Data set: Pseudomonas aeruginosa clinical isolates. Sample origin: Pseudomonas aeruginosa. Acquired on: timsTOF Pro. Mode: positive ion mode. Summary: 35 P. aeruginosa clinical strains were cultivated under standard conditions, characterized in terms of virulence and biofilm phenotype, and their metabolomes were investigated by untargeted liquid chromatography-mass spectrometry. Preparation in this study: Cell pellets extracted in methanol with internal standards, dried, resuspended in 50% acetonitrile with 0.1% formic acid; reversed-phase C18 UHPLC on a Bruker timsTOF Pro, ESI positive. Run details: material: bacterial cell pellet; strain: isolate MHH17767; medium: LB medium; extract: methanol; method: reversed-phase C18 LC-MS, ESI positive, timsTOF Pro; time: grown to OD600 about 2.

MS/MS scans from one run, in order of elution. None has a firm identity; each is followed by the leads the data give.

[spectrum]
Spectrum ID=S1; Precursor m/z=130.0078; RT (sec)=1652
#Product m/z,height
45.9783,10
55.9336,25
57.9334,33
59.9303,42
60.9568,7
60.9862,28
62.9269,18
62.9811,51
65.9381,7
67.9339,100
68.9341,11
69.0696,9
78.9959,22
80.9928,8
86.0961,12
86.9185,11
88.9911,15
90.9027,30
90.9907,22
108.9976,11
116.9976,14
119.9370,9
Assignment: Likely inorganic or metal-containing ion. (p = 0.80)

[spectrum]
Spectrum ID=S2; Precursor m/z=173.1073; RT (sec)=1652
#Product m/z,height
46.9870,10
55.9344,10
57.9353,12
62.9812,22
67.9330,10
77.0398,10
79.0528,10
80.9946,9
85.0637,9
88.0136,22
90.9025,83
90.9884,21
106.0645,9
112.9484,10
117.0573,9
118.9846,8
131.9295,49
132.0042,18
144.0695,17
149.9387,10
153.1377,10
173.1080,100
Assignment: Tentative composition C11H13N2+. Much of the strong signal is not assigned to this ion.

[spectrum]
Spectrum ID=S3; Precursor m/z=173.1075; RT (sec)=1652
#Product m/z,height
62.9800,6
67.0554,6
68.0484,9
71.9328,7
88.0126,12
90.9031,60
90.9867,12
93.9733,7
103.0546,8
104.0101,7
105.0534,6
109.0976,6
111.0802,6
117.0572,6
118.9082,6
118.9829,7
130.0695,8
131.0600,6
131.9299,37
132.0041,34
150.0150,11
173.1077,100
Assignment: Tentative composition C11H13N2+. A better scan would help confirm this. Much of the strong signal is not assigned to this ion.
